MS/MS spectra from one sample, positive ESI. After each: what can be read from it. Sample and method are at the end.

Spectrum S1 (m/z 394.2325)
72.0835:64
86.0998:161
91.0550:111 "C7H7+"
98.1013:80
120.0809:132 "C8H10N+"
121.0717:44
134.0568:62 "C3H8N3O3+"
136.0749:999 "C8H10NO+"
144.1034:240
166.0873:155 "C9H12NO2+"
167.0897:115
192.0976:62 "C6H14N3O4+"
201.1191:114
224.1152:167
229.1411:68
231.1733:75
235.1349:82
249.1543:260
249.1682:154
263.1340:109
271.0831:44
277.1523:141
280.1313:90
281.1395:150 "C15H21O5+"
295.1652:92 "C15H23N2O4+ (loss of C5H9NO)"
348.0998:100
376.1895:269
376.2577:52
Assignment: Ion C20H32N3O5+, likely [M+H]+ of C20H31N3O5; structure open. Estimated probability 0.77. Eluted at 10.2 min.
Ranked candidates for C20H31N3O5 [M+H]+: Tyr-Leu-Val, CC(C)CC(NC(=O)C(N)Cc1ccc(O)cc1)C(=O)NC(C(=O)O)C(C)C 19% | Tyr-Ile-Val, CCC(C)C(NC(=O)C(N)Cc1ccc(O)cc1)C(=O)NC(C(=O)O)C(C)C 11% | Leu-Tyr-Val, CC(C)CC(N)C(=O)NC(Cc1ccc(O)cc1)C(=O)NC(C(=O)O)C(C)C 5% | Tyr-Val-Leu, CC(C)CC(NC(=O)C(NC(=O)C(N)Cc1ccc(O)cc1)C(C)C)C(=O)O 5% | Tyr-Val-Ile, CCC(C)C(NC(=O)C(NC(=O)C(N)Cc1ccc(O)cc1)C(C)C)C(=O)O 3% | something else 57%

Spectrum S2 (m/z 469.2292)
70.0676:315
84.0485:153
86.0966:706 "C5H12N+"
116.0702:999 "C5H10NO2+"
129.0682:170
136.0371:41
167.0759:136
195.0743:49
197.1047:148
203.0886:100
213.0877:179 "C9H13N2O4+"
213.1289:218 "C15H17O+"
229.1499:160
229.1661:106 "C10H21N4O2+"
241.0799:205
241.1022:82
241.1301:82
296.1039:151
326.1642:317
326.2288:95
354.1704:347
354.2111:198
451.1890:261
451.2139:168
451.2463:261
Assignment: Tentative composition C21H33N4O8+. Estimated probability 0.57. Eluted at 10.2 min.
Ranked candidates for C21H32N4O8 [M+H]+: CC(C)CC(NC(=O)C(CCC(=O)O)NC(=O)C1CCC(=O)N1)C(=O)N1CCCC1C(=O)O (in silico) 11% | something else 89%

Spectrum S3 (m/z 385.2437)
70.0674:355
72.0832:289
86.0980:999
116.0713:820 "C5H10NO2+"
129.1022:261 "C6H13N2O+"
143.1168:124 "C7H15N2O+"
157.0970:309 "C7H13N2O2+"
167.0719:67
167.0882:50
204.0609:231 "C6H10N3O5+"
225.1623:112
229.1587:356 "C16H21O+"
242.1930:40
249.1184:41 "C8H17N4O5+"
270.1793:404 "C13H24N3O3+"
367.1165:75
367.1902:62
Assignment: Ion C18H33N4O5+, likely [M+H]+ of C18H32N4O5; structure open. Estimated probability 0.96. Eluted at 10.2 min.

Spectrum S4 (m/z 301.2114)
69.0727:140
70.0669:826
85.0427:52
86.0964:357 "C5H12N+"
91.0607:54
101.0613:42
116.0708:898 "C5H10NO2+"
122.0554:47
136.0751:66 "C8H10NO+"
141.1066:100
142.1235:269 "C8H16NO+"
158.1139:177
167.0766:73
188.0623:97
188.1286:999 "C9H18NO3+"
194.0911:59
198.1148:59
206.1228:40
209.0345:81
210.1255:41
211.1137:164
227.1534:64
243.0878:44
255.1073:90
255.1267:67
258.1240:113
283.2067:47
Assignment: Ion C15H29N2O4+, likely [M+H]+ of C15H28N2O4; structure open. Estimated probability 0.80. Eluted at 10.4 min.

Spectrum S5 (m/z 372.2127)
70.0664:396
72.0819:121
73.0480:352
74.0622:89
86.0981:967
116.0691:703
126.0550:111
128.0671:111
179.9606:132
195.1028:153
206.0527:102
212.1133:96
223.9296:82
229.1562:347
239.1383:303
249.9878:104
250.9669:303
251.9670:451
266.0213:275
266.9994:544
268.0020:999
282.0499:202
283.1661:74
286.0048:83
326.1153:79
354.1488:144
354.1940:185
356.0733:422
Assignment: Tentative composition C17H30N3O6+. This scan alone may not settle the call. Much of the strong signal is not assigned to this ion. Eluted at 10.3 min.

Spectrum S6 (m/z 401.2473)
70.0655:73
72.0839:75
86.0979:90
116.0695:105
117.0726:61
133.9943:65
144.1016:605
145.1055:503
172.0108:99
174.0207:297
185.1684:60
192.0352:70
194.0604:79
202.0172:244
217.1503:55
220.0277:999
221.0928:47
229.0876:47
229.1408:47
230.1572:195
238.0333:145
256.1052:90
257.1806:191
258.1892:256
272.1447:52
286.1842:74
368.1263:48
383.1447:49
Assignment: Ion formula C19H34N3O6+; adduct and structure open. What was isolated is the M+1 isotope of that ion. Eluted at 10.2 min.

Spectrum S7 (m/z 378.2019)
70.0664:58 "C4H8N+"
84.0468:58
86.0994:42
96.0452:106 "C5H6NO+"
120.0829:59
128.0672:95
140.1098:85
142.0832:104
184.1271:86
235.1422:999
263.1458:112
279.1306:60
283.1682:578
296.0771:41
378.1995:710 "C19H28N3O5+ precursor"
Assignment: Tentative composition C19H28N3O5+. Estimated probability 0.67. Eluted at 10.4 min.

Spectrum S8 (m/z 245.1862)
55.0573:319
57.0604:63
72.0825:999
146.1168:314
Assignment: Ion formula C12H25N2O3+; adduct and structure open. This scan alone may not settle the call. Much of the strong signal is not assigned to this ion. Eluted at 10.4 min.

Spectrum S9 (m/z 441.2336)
70.0670:332
84.0452:47 "C4H6NO+"
86.0974:567 "C5H12N+"
116.0708:999 "C5H10NO2+"
122.0593:45 "C7H8NO+"
140.0697:120
145.0262:42
150.0583:115
167.0794:129
177.0542:117 "C10H9O3+"
185.0893:102
195.0791:134
229.1521:128
229.1661:47 "C10H21N4O2+"
241.1494:46 "C7H21N4O5+"
241.1609:63
280.1666:126 "C14H22N3O3+"
298.1785:64
308.1622:103
309.1084:52 "C14H17N2O6+"
326.1675:73
377.1735:43 "C19H25N2O6+ (loss of CH8N2O)"
423.1707:46
Assignment: Ion C20H33N4O7+, likely [M+H]+ of C20H32N4O7; structure open. Estimated probability 0.86. Eluted at 10.4 min.
Ranked candidates for C20H32N4O7 [M+H]+: CCC(C)C(NC(=O)C(NC(=O)C1CCC(=O)N1)C(C)O)C(=O)N1CCCC1C(=O)O (in silico) 5% | CC(C)CC(NC(=O)C(NC(=O)C1CCC(=O)N1)C(C)O)C(=O)N1CCCC1C(=O)O (in silico) 5% | something else 90%

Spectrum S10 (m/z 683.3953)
70.0675:42
72.0829:77
118.0851:348
197.1271:554
225.1215:218
229.1552:61 "C11H21N2O3+"
324.1804:99
324.2054:90
342.1534:56
342.2012:999
342.2434:379 "C22H32NO2+"
383.1627:59
391.1223:79 "C12H19N6O9+"
611.2054:74
665.2687:130
Assignment: Ion C32H55N6O10+, likely [2M+H]+ of C16H27N3O5; structure open. Another ion of the same compound would help confirm this. Estimated probability 0.77. Eluted at 10.4 min.

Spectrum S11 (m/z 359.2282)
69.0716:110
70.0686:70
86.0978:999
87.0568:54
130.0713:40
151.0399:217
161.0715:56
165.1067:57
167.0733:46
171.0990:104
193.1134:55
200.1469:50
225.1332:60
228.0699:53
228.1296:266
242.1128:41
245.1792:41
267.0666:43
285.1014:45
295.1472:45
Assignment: Ion formula C16H31N4O5+; adduct and structure open. This scan alone may not settle the call. Eluted at 10.3 min.

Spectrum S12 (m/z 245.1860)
55.0570:399
57.0594:78
72.0816:999 "C4H10N+"
146.1160:258
Assignment: Tentatively CCOC(=O)C(NC(=O)C(N)C(C)C)C(C)C or a related isomer (C12H24N2O3, [M+H]+). This scan alone may not settle the call. Estimated probability 0.50. Eluted at 10.3 min.
Ranked candidates for C12H24N2O3 [M+H]+: CCOC(=O)C(NC(=O)C(N)C(C)C)C(C)C 50% | something else 50%

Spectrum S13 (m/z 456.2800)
70.0662:57 "C4H8N+"
72.0828:229
84.0481:45
86.0965:136 "C5H12N+"
116.0690:101
117.1009:81
129.1033:60 "C6H13N2O+"
131.1180:43 "C6H15N2O+"
138.0923:53 "C8H12NO+"
152.0688:116
194.0799:126
196.1386:84
197.1254:48 "C5H17N4O4+"
200.1416:117
211.1085:272 "C10H15N2O3+"
214.1539:127 "C10H20N3O2+"
228.1341:999 "C10H18N3O3+"
229.1555:273 "C11H21N2O3+"
240.1308:47 "C6H18N5O5+"
242.1424:211
254.1555:48
325.1833:54
328.1370:123
341.2157:443
420.1699:62
438.1831:47
439.1452:79
Assignment: Tentative composition C21H38N5O6+. Estimated probability 0.58. Eluted at 10.2 min.

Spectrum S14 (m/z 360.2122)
69.0712:114 "C5H9+"
70.0667:47
72.0833:141
74.0612:53 "C3H8NO+"
76.0406:57 "C2H6NO2+"
84.0448:99 "C4H6NO+"
86.0973:495 "C5H12N+"
88.0404:48 "C3H6NO2+"
98.0963:189 "C6H12N+"
119.0825:55 "C4H11N2O2+"
132.1031:58 "C6H14NO2+"
138.0924:46 "C8H12NO+"
144.1011:999 "C7H14NO2+"
155.1144:91
167.0966:55
178.0751:53
183.1153:61
195.1059:55
198.1251:95
199.1799:48 "C11H23N2O+"
201.1220:664 "C9H17N2O3+"
211.0963:49 "C11H15O4+"
225.1235:42 "C11H17N2O3+"
229.1179:162 "C10H17N2O4+"
247.1250:62
342.1419:78
342.1837:52
342.1994:63
Assignment: Ion C16H30N3O6+, likely [M+H]+ of C16H29N3O6; structure open. Estimated probability 0.81. Eluted at 10.4 min.
Ranked candidates for C16H29N3O6 [M+H]+: Leu-Asp-Leu, CC(C)CC(N)C(=O)NC(CC(=O)O)C(=O)NC(CC(C)C)C(=O)O 20% | Ile-Asp-Ile, CCC(C)C(N)C(=O)NC(CC(=O)O)C(=O)NC(C(=O)O)C(C)CC 9% | Leu-Asp-Ile, CCC(C)C(NC(=O)C(CC(=O)O)NC(=O)C(N)CC(C)C)C(=O)O 8% | Ile-Asp-Leu, CCC(C)C(N)C(=O)NC(CC(=O)O)C(=O)NC(CC(C)C)C(=O)O 4% | something else 59%

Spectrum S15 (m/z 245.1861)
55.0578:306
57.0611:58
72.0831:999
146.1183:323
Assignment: Ion formula C12H25N2O3+; adduct and structure open. This scan alone may not settle the call. Much of the strong signal is not assigned to this ion. Eluted at 10.4 min.

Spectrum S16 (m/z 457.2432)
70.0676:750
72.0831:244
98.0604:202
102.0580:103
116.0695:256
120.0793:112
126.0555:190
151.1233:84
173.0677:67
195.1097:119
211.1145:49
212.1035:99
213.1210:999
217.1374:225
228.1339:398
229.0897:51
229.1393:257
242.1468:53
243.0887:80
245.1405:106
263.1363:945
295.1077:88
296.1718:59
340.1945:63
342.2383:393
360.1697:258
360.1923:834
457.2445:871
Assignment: Small ions: 151.1233 C9H15N2+, 116.0695 C5H10NO2+. Eluted at 10.2 min.

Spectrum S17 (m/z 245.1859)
55.0575:292
57.0595:50
70.0678:127
72.0821:999 "C4H10N+"
146.1165:131 "C7H16NO2+ (loss of C5H9NO)"
154.0707:60
217.1276:93
Assignment: Tentatively CCOC(=O)C(NC(=O)C(N)C(C)C)C(C)C or a related isomer (C12H24N2O3, [M+H]+). Estimated probability 0.55. Eluted at 10.4 min.
Ranked candidates for C12H24N2O3 [M+H]+: CCOC(=O)C(NC(=O)C(N)C(C)C)C(C)C 55% | something else 45%

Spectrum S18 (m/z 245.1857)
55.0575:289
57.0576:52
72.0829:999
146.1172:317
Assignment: Ion formula C12H25N2O3+; adduct and structure open. This scan alone may not settle the call. Much of the strong signal is not assigned to this ion. Eluted at 10.4 min.

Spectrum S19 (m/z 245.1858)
55.0566:356
56.0524:43
57.0603:51
72.0820:999 "C4H10N+"
146.1152:202
Assignment: Tentatively CCOC(=O)C(NC(=O)C(N)C(C)C)C(C)C or a related isomer (C12H24N2O3, [M+H]+). Estimated probability 0.55. Eluted at 10.3 min.
Ranked candidates for C12H24N2O3 [M+H]+: CCOC(=O)C(NC(=O)C(N)C(C)C)C(C)C 55% | something else 45%

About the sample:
Source given for the study: vinegar
Mass spectrometer: Agilent 5977B,  TripleTOF5600
Material: commercial vinegar
Project: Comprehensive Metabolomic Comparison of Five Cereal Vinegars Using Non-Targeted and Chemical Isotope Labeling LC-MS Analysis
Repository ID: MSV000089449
